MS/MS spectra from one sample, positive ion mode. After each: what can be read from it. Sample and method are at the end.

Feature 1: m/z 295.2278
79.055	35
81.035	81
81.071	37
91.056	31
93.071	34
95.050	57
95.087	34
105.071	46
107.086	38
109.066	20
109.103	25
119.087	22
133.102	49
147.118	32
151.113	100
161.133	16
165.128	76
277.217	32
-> Likely the lipid FA 18:3;O (C18H30O3, [M+H]+). Eluted at 6.7 min.
Peak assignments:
- 277.217 = C18H29O2+ (loss of H2O)
- 165.128 = C11H17O+
- 161.133 = C12H17+
- 151.113 = C10H15O+
- 147.118 = C11H15+
- 133.102 = C10H13+
- 119.087 = C9H11+
- 109.103 = C8H13+
- 109.066 = C7H9O+
- 107.086 = C8H11+
- 105.071 = C8H9+
- 95.087 = C7H11+
- 95.050 = C6H7O+
- 93.071 = C7H9+
- 91.056 = C7H7+
- 81.071 = C6H9+
- 81.035 = C5H5O+
- 79.055 = C6H7+

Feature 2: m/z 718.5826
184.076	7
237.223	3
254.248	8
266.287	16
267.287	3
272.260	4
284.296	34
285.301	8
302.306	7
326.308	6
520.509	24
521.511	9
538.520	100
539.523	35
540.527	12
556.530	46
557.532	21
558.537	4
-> Likely the lipid HexCer 34:0;O3 (C40H79NO9, [M+H]+). Eluted at 9.4 min.
Peak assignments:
- 556.530 = C34H70NO4+
- 538.520 = C34H68NO3+
- 520.509 = C34H66NO2+
- 326.308 = C20H40NO2+
- 302.306 = C18H40NO2+
- 284.296 = C18H38NO+
- 272.260 = C16H34NO2+
- 266.287 = C18H36N+
- 254.248 = C16H32NO+

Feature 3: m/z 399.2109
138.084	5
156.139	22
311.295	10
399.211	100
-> Tentative composition C23H31N2O2S+. This scan alone may not settle the call. Eluted at 8.1 min.
Peak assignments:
- 399.211 = precursor
- 156.139 = C9H18NO+
Chance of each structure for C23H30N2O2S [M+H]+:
- 0.13 COc1ccc2c(c1)c(C)c(-c1cccs1)n2CCCCCC(=O)NC(C)C
- 0.87 none of these

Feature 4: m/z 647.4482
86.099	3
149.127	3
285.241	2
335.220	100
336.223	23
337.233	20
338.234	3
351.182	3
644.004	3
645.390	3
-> Tentative composition C36H64NaO8+. This scan alone may not settle the call. Eluted at 5.8 min.
Peak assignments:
- 335.220 = C18H32NaO4+

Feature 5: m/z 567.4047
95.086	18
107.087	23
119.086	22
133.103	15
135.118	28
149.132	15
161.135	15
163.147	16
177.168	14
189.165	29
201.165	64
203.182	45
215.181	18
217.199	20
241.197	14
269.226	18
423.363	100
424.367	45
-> Tentative composition C36H55O5+. Eluted at 7.8 min.
Peak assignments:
- 423.363 = C30H47O+
- 241.197 = C18H25+
- 215.181 = C16H23+
- 203.182 = C15H23+
- 201.165 = C15H21+
- 189.165 = C14H21+
- 161.135 = C12H17+
- 135.118 = C10H15+
- 133.103 = C10H13+
- 119.086 = C9H11+
- 107.087 = C8H11+
- 95.086 = C7H11+
Chance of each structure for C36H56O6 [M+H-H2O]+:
- 0.14 CC1=C(O)C(=O)CC(OC2CC(C)(C)CC3C4=CCC5C6(C)CCC(O)C(C)(CO)C6CCC5(C)C4(C)CCC23C)O1
- 0.86 none of these

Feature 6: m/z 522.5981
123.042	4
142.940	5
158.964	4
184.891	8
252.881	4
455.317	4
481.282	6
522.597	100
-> Reads as inorganic or metal-containing ion. Eluted at 9.5 min.

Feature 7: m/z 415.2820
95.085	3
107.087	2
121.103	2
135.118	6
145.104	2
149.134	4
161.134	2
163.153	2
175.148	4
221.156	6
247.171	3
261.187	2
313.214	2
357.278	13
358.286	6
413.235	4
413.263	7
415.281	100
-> [M+Na]+ of C24H40O4; probably Deoxycholic acid, CC(CCC(=O)O)C1CCC2C3CCC4CC(O)CCC4(C)C3CC(O)C12C or a near isomer. Class: Steroids and steroid derivatives. Eluted at 5.9 min.
Peak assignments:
- 415.281 = precursor
- 357.278 = C22H38NaO2+ (loss of C2H2O2)
- 313.214 = C19H30NaO2+
- 261.187 = C17H25O2+
- 247.171 = C16H23O2+
- 221.156 = C14H21O2+
- 175.148 = C13H19+
- 161.134 = C12H17+
- 149.134 = C11H17+
- 135.118 = C10H15+
- 95.085 = C7H11+
Chance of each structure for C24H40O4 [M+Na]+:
- 0.42 Deoxycholic acid, CC(CCC(=O)O)C1CCC2C3CCC4CC(O)CCC4(C)C3CC(O)C12C
- 0.06 CC(CCC(=O)O)C1CCC2C3CCC4CC(O)CCC4(C)C3C(O)CC12C
- 0.05 ChenoDeoxyCholic acid, CC(CCC(=O)O)C1CCC2C3C(O)CC4CC(O)CCC4(C)C3CCC12C
- 0.03 CC(CCC(=O)O)C1CC(O)C2C3CCC4CC(O)CCC4(C)C3CCC12C
- 0.03 Avideoxycholic acid, CC(CCC(=O)O)C1C(O)CC2C3CCC4CC(O)CCC4(C)C3CCC21C
- 0.41 none of these

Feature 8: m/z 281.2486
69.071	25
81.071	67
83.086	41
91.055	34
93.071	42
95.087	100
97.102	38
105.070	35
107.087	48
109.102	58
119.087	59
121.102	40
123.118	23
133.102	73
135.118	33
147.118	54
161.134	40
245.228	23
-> Tentatively the lipid FA 18:1;O (C18H34O3, [M+H-H2O]+). Eluted at 6.7 min.
Peak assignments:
- 245.228 = C18H29+ (loss of 2 H2O)
- 147.118 = C11H15+
- 135.118 = C10H15+
- 133.102 = C10H13+
- 123.118 = C9H15+
- 121.102 = C9H13+
- 119.087 = C9H11+
- 109.102 = C8H13+
- 107.087 = C8H11+
- 105.070 = C8H9+
- 97.102 = C7H13+
- 95.087 = C7H11+
- 93.071 = C7H9+
- 91.055 = C7H7+
- 83.086 = C6H11+
- 81.071 = C6H9+
- 69.071 = C5H9+

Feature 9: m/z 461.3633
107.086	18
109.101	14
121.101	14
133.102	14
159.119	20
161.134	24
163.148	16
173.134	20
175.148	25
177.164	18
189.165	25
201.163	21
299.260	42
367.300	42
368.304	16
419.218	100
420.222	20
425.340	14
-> Tentative composition C29H49O4+. Eluted at 6.1 min.
Peak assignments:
- 367.300 = C26H39O+ (loss of C3H10O3)
- 299.260 = C18H35O3+
- 189.165 = C14H21+
- 175.148 = C13H19+
- 173.134 = C13H17+
- 163.148 = C12H19+
- 161.134 = C12H17+
- 159.119 = C12H15+
- 133.102 = C10H13+
- 121.101 = C9H13+
- 107.086 = C8H11+

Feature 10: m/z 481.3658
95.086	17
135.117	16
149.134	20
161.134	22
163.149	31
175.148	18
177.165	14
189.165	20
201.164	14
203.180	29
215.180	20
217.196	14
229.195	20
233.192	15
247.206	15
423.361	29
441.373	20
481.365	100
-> Ion C30H50NaO3+, likely [M+Na]+ of C30H50O3; structure open. Eluted at 7.3 min.
Peak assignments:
- 481.365 = precursor
- 423.361 = C28H48NaO+ (loss of C2H2O2)
- 233.192 = C16H25O+
- 217.196 = C16H25+
- 215.180 = C16H23+
- 203.180 = C15H23+
- 189.165 = C14H21+
- 177.165 = C13H21+
- 163.149 = C12H19+
- 161.134 = C12H17+
- 149.134 = C11H17+
- 135.117 = C10H15+
- 95.086 = C7H11+

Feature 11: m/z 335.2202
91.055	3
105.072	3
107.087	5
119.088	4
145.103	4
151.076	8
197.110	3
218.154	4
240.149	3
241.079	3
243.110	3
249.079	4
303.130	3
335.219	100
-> Ion C18H32NaO4+, likely [M+Na]+ of C18H32O4; structure open. Eluted at 5.8 min.
Peak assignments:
- 335.219 = precursor
- 151.076 = C9H11O2+
- 145.103 = C11H13+
- 107.087 = C8H11+
- 105.072 = C8H9+
- 91.055 = C7H7+

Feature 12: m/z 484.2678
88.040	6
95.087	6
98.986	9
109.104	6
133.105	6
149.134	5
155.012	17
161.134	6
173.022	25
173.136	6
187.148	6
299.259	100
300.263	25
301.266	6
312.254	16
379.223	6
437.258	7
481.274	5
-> Tentatively the lipid LPS 15:0 (C21H42NO9P, [M+H]+). Eluted at 6.0 min.
Peak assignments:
- 312.254 = C18H34NO3+
- 299.259 = C18H35O3+
- 173.022 = C3H10O6P+
- 161.134 = C12H17+
- 155.012 = C3H8O5P+
- 149.134 = C11H17+
- 95.087 = C7H11+
- 88.040 = C3H6NO2+

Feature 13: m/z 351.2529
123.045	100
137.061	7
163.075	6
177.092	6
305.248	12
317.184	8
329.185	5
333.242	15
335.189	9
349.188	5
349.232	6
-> Candidate ion formulas, none certain: C21H35O4+ (60% of fragment height). If right, neutral C21H34O4, [M+H]+. Assuming C21H35O4+: fragments: 333.242 C21H33O3+, 305.248 C20H33O2+, 177.092 C11H13O2+, 137.061 C8H9O2+, 123.045 C7H7O2+. Losses from the precursor: H2O to 333.242, CH2O2 to 305.248. Eluted at 6.5 min.

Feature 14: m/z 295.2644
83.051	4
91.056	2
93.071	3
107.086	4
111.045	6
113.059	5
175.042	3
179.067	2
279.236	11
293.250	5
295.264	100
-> Tentative composition C19H35O2+. This scan alone may not settle the call. Eluted at 7.5 min.

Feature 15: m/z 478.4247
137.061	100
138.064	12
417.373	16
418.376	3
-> Tentative composition C30H56NO3+. This scan alone may not settle the call. Eluted at 8.1 min.
Peak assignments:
- 417.373 = C28H49O2+ (loss of C2H7NO)
- 137.061 = C8H9O2+

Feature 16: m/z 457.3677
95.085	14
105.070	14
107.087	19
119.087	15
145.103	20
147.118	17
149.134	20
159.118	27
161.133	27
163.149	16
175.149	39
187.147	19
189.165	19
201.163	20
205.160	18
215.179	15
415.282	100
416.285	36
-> Composition C30H49O3+; not identified further. Eluted at 5.9 min.
Peak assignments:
- 205.160 = C14H21O+
- 189.165 = C14H21+
- 175.149 = C13H19+
- 163.149 = C12H19+
- 161.133 = C12H17+
- 159.118 = C12H15+
- 149.134 = C11H17+
- 147.118 = C11H15+
- 119.087 = C9H11+
- 107.087 = C8H11+
- 105.070 = C8H9+

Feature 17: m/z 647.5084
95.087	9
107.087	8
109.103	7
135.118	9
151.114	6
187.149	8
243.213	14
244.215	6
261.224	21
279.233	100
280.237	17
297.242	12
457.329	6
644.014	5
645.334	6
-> Tentative composition C36H71O9+. Eluted at 6.1 min.
Peak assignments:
- 279.233 = C18H31O2+
- 261.224 = C18H29O+
- 243.213 = C18H27+
- 187.149 = C14H19+
- 135.118 = C10H15+
- 109.103 = C8H13+
- 95.087 = C7H11+

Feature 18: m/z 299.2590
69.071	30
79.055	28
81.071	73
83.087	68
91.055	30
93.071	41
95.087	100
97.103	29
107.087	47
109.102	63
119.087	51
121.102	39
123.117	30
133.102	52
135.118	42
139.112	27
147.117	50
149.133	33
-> Ion C18H35O3+, likely [M+H]+ of C18H34O3; structure open. Eluted at 6.6 min.
Peak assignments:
- 149.133 = C11H17+
- 139.112 = C9H15O+
- 135.118 = C10H15+
- 133.102 = C10H13+
- 123.117 = C9H15+
- 121.102 = C9H13+
- 119.087 = C9H11+
- 109.102 = C8H13+
- 107.087 = C8H11+
- 97.103 = C7H13+
- 95.087 = C7H11+
- 93.071 = C7H9+
- 91.055 = C7H7+
- 81.071 = C6H9+
- 79.055 = C6H7+
- 69.071 = C5H9+
Chance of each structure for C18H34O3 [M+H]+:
- 0.46 9-Oxooctadecanoic acid, CCCCCCCCCC(=O)CCCCCCCC(=O)O
- 0.05 10-Oxooctadecanoic acid, CCCCCCCCC(=O)CCCCCCCCC(=O)O
- 0.04 FA 18:1+1O, CCCCCCCCC1OC1CCCCCCCC(=O)O
- 0.45 none of these

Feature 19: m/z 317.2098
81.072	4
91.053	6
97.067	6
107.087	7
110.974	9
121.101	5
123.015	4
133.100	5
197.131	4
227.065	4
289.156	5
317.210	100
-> Tentative composition C18H30NaO3+. This scan alone may not settle the call. Eluted at 6.6 min.

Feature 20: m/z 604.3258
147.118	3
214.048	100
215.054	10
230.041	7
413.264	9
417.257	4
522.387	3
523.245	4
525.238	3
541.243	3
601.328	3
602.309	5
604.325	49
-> Tentative composition C34H47NNaO7+. Eluted at 5.9 min.
Peak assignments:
- 604.325 = precursor
- 214.048 = C10H9NNaO3+
Chance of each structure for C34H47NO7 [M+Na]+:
- 0.23 CC(CCC(=O)O)C1CCC2C3C(O)CC4CC(OC(=O)CC5C(=O)Nc6ccccc65)CCC4(C)C3CC(O)C12C (in silico)
- 0.77 none of these

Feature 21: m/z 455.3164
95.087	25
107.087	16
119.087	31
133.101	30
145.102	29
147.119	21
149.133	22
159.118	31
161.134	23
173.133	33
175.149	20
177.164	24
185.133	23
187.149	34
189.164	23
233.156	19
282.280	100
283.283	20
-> Composition C29H43O4+; not identified further. Eluted at 6.3 min.
Peak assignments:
- 233.156 = C15H21O2+
- 189.164 = C14H21+
- 187.149 = C14H19+
- 185.133 = C14H17+
- 177.164 = C13H21+
- 175.149 = C13H19+
- 173.133 = C13H17+
- 161.134 = C12H17+
- 159.118 = C12H15+
- 149.133 = C11H17+
- 147.119 = C11H15+
- 145.102 = C11H13+
- 133.101 = C10H13+
- 119.087 = C9H11+
- 107.087 = C8H11+
- 95.087 = C7H11+

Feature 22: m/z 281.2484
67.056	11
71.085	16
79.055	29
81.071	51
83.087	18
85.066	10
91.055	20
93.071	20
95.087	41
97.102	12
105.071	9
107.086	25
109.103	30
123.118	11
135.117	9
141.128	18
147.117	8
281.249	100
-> Tentatively the lipid FA 18:1;O (C18H34O3, [M+H-H2O]+). Eluted at 7.2 min.
Peak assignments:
- 281.249 = precursor
- 147.117 = C11H15+
- 141.128 = C9H17O+
- 135.117 = C10H15+
- 123.118 = C9H15+
- 107.086 = C8H11+
- 105.071 = C8H9+
- 97.102 = C7H13+
- 95.087 = C7H11+
- 93.071 = C7H9+
- 91.055 = C7H7+
- 85.066 = C5H9O+
- 83.087 = C6H11+
- 81.071 = C6H9+
- 79.055 = C6H7+
- 71.085 = C5H11+

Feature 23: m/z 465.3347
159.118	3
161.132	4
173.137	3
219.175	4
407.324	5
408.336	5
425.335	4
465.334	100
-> Tentative composition C29H46NaO3+. Eluted at 7.5 min.

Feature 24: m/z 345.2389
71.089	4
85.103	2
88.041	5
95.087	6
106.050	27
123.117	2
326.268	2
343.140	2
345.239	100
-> Ion C17H33N2O5+, likely [M+H]+ of C17H32N2O5; structure open. Eluted at 7.1 min.
Peak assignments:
- 345.239 = precursor
- 123.117 = C9H15+
- 106.050 = C3H8NO3+
- 95.087 = C7H11+
- 88.041 = C3H6NO2+
Chance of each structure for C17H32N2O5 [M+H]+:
- 0.14 CCCCCCCCCCCC(=O)NCC(=O)NC(CO)C(=O)O (in silico)
- 0.86 none of these

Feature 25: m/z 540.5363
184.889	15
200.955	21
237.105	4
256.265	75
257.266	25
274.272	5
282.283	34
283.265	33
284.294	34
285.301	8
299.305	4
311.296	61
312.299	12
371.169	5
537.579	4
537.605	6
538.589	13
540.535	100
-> Composition C34H70NO3+; not identified further. This scan alone may not settle the call. Eluted at 9.5 min.
Peak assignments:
- 540.535 = precursor
- 311.296 = C20H39O2+
- 283.265 = C18H35O2+
- 282.283 = C18H36NO+
- 256.265 = C16H34NO+

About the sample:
Organism or sample type: Mus musculus
Acquired on: maXis
Health: healthy
Sex: male
Extract: 50% methanol
Material: feces
Method: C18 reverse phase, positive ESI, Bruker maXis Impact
Treatment: Salmonella infection
Time: day 10
Dataset: SEED - Mouse Fecal Samples
